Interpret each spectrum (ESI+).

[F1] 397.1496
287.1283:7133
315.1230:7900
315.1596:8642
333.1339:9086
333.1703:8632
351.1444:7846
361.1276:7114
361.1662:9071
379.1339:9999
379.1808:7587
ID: Ion C19H25O9+, likely [M+H]+ of C19H24O9; structure open. (p = 0.74). RT = 5.3 min.
Annotated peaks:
287.1283 C17H19O4+
315.1230 C18H19O5+
333.1339 C18H21O6+
351.1444 C18H23O7+
361.1276 C19H21O7+

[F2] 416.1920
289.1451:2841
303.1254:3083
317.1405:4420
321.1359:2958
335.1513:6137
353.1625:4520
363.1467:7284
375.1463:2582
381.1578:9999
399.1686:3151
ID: Tentative composition C19H30NO9+. This ion alone may not settle the call. RT = 5.3 min

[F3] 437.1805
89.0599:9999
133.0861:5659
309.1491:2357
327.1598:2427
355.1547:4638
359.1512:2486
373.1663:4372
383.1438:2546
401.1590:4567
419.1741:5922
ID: Precursor loses 2 H2O to 401.1590. Fragments with one fitting formula: 133.0861 C6H13O3+, 89.0599 C4H9O2+. Often a marker: 133.0861 (polyethylene glycol unit), 89.0599 (polyethylene glycol unit); isomers are possible. RT = 5.3 min

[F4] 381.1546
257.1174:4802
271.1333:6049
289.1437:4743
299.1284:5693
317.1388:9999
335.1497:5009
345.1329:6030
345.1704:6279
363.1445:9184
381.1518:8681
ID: Precursor loses H2O to 363.1445, 2 H2O to 345.1329, CH2O2 to 335.1497, CH2O2 + H2O to 317.1388. RT = 5.4 min

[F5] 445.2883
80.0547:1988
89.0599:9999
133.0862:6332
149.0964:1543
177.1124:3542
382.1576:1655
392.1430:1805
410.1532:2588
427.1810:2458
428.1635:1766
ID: Fragments with one fitting formula: 149.0964 C10H13O+, 133.0862 C6H13O3+, 89.0599 C4H9O2+. Often a marker: 133.0862 (polyethylene glycol unit), 89.0599 (polyethylene glycol unit); isomers are possible. RT = 5.4 min

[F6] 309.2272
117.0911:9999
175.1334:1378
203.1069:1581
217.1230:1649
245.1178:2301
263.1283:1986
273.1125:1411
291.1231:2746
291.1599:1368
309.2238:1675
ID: Ion C15H33O6+, likely [M+H]+ of C15H32O6; structure open. RT = 5.4 min

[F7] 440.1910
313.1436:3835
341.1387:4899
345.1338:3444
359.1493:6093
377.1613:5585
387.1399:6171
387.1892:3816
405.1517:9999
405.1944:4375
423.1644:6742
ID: The ion is C21H30NO9+. (p = 1.00). RT = 5.5 min.
Annotated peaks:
313.1436 C19H21O4+
341.1387 C20H21O5+
345.1338 C19H21O6+
359.1493 C20H23O6+
387.1892 C18H29NO8+•
423.1644 C21H27O9+

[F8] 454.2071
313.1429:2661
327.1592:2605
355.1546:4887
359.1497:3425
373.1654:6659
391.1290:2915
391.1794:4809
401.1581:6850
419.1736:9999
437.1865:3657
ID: Ion C22H32NO9+, likely [M+NH4]+ of C22H28O9; structure open. (p = 0.93). RT = 5.7 min.
Annotated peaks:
313.1429 C19H21O4+
327.1592 C20H23O4+
355.1546 C21H23O5+
359.1497 C20H23O6+
373.1654 C21H25O6+

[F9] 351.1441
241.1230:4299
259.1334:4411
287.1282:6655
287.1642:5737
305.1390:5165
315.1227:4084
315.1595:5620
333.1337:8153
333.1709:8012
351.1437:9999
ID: Ion C18H23O7+, likely [M+H]+ of C18H22O7; structure open. (p = 0.87). RT = 5.8 min.
Annotated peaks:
241.1230 C16H17O2+
259.1334 C16H19O3+
287.1282 C17H19O4+
305.1390 C17H21O5+
315.1227 C18H19O5+
333.1337 C18H21O6+
351.1437 precursor

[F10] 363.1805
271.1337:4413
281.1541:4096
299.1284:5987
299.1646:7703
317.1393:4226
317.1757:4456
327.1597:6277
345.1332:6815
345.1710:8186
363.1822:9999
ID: Ion C20H27O6+, likely [M+H]+ of C20H26O6; structure open. (p = 0.90). RT = 5.8 min.
Annotated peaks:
271.1337 C17H19O3+
281.1541 C19H21O2+
299.1284 C18H19O4+
299.1646 C19H23O3+
317.1393 C18H21O5+
317.1757 C19H25O4+
327.1597 C20H23O4+
363.1822 precursor

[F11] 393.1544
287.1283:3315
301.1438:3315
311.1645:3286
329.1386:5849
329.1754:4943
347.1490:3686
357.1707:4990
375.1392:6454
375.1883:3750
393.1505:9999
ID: Precursor loses CH2O2 to 347.1490, CH2O2 + H2O to 329.1386. RT = 5.8 min

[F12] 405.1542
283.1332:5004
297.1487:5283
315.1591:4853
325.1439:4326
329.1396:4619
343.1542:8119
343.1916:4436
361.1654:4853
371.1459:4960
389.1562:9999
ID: Likely calcium adduct ion: CaC15H29N2O8+. (p = 0.68). RT = 6.0 min

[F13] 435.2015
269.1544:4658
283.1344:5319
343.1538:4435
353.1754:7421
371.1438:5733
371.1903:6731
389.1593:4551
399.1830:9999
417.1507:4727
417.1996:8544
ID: Ion C23H31O8+, likely [M+H]+ of C23H30O8; structure open. (p = 0.77). RT = 6.1 min.
Annotated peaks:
269.1544 C18H21O2+
343.1538 C20H23O5+
353.1754 C22H25O4+
389.1593 C21H25O7+

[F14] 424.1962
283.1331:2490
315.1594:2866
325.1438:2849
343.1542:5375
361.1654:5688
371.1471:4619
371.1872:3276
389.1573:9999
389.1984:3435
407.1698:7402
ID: Ion C21H30NO8+, likely [M+NH4]+ of C21H26O8; structure open. (p = 0.94). RT = 6.1 min.
Annotated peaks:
283.1331 C18H19O3+
315.1594 C19H23O4+
325.1438 C20H21O4+
343.1542 C20H23O5+
361.1654 C20H25O6+
407.1698 C21H27O8+

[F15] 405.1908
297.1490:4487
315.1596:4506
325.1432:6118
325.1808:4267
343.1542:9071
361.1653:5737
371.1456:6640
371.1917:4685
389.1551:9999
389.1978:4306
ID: Ion C22H29O7+, likely [M+H]+ of C22H28O7; structure open. (p = 0.79). RT = 6.2 min.
Annotated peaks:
297.1490 C19H21O3+
315.1596 C19H23O4+
325.1432 C20H21O4+
325.1808 C21H25O3+
343.1542 C20H23O5+
361.1653 C20H25O6+

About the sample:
Instrument: Q Exactive
Method: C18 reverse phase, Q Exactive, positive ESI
Run type: pooled QC
Data set: Lab ETNP 2017 and 2018
Keywords: DOM, marine metabolomes
